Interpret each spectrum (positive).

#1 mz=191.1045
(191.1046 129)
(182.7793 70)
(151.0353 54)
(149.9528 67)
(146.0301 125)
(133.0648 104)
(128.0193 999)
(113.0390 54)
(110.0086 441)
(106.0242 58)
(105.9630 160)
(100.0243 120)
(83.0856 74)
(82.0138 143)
Small ions: 83.0856 C6H11+. Observed at 2.7 min.

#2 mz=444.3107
(405.6929 47)
(311.6806 50)
(308.1912 50)
(201.8894 47)
(183.0844 78)
(182.0814 999) "C9H12NO3+"
(165.0547 582) "C9H9O3+"
(158.9640 85)
(136.0760 801) "C8H10NO+"
(123.0443 68) "C7H7O2+"
(121.1012 51) "C9H13+"
(119.0494 57) "C8H7O+"
(95.0854 61) "C7H11+"
(90.9766 250)
Tentatively the lipid FA 18:2 amide of tyrosine (C27H41NO4, [M+H]+). Observed at 6.0 min.

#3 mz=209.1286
(209.1285 999) "C11H17N2O2+ (precursor)"
(192.1216 61)
(192.1019 64) "C11H14NO2+ (NH3 lost)"
(191.1180 344) "C11H15N2O+ (H2O lost)"
(181.0972 77) "C9H13N2O2+ (C2H4 lost)"
(181.0069 48)
(168.0765 52)
(151.0392 72)
(149.1073 140) "C9H13N2+ (C2H4O2 lost)"
(149.0597 67) "C9H9O2+ (C2H8N2 lost)"
(146.0300 84)
(130.0348 51)
(125.9865 52)
(84.9597 125)
Best ion formula, uncertain: C11H17N2O2+. Observed at 0.7 min.

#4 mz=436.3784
(384.3338 103)
(383.3309 261) "C27H43O+ (2 H2O + NH3 lost)"
(366.3244 229)
(365.3200 999) "C27H41+ (H9NO3 lost)"
(361.0674 85)
(281.2268 145)
(255.2108 99)
(227.1791 103) "C17H23+"
(220.9348 109)
(215.1798 122) "C16H23+"
(119.0858 143) "C9H11+"
(109.1014 261) "C8H13+"
(95.0857 131) "C7H11+"
(90.9768 188)
C27H50NO3+; most likely C27H46O3 as [M+NH4]+. No structure assigned. Likely class: Steroids and steroid derivatives. Observed at 4.5 min.
Ranked candidates for C27H46O3 [M+NH4]+: CC(C)=CCCC(C)C1CCC2C3C(O)CC4CC(O)CCC4(C)C3CC(O)C12C 15%; CC(C)CCCC(C)C1CCC2C3C(O)C4OC45CC(O)CCC5(C)C3CCC12C 3%; 5beta-Cholest-25-ene-3alpha,7alpha,12alpha-triol, C=C(C)CCCC(C)C1CCC2C3C(O)CC4CC(O)CCC4(C)C3CC(O)C12C 3%; not listed 79%

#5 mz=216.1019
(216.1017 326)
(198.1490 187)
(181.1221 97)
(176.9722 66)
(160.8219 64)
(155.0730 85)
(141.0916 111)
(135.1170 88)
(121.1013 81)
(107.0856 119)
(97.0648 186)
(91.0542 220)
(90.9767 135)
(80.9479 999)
Small ions: 141.0916 C8H13O2+, 121.1013 C9H13+, 107.0856 C8H11+, 97.0648 C6H9O+, 91.0542 C7H7+. Observed at 3.3 min.

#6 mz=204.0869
(163.9402 308)
(146.0271 250)
(145.0650 171)
(144.0658 221) "C6H10NO3+ (C2H4O2 lost)"
(142.0321 131)
(138.0551 279) "C7H8NO2+ (CH6O3 lost)"
(128.9509 314)
(126.0551 805) "C6H8NO2+ (C2H6O3 lost)"
(117.0700 478)
(100.0216 146)
(90.9765 140)
(85.0285 999) "C4H5O2+ (C4H9NO3 lost)"
(84.0445 330) "C4H6NO+ (C4H8O4 lost)"
(60.0812 226) "C3H10N+ (C5H4O5 lost)"
[M+H-H2O]+ of C8H15NO6; probably N-acetylglucosamine, CC(=O)NC1C(O)OC(CO)C(O)C1O or a near isomer. Likely class: Organooxygen compounds. This scan alone may not settle the call. Observed at 0.8 min.
Ranked candidates for C8H15NO6 [M+H-H2O]+: N-acetylglucosamine, CC(=O)NC1C(O)OC(CO)C(O)C1O 41%; N-Acetyl-D-Mannosamine, CC(=O)NC(C=O)C(O)C(O)C(O)CO 4%; not listed 55%

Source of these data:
Sample origin: Mus sp.
Acquired on: Q Exactive
Sample: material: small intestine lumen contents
Dataset: Mice GI lumen contents
MassIVE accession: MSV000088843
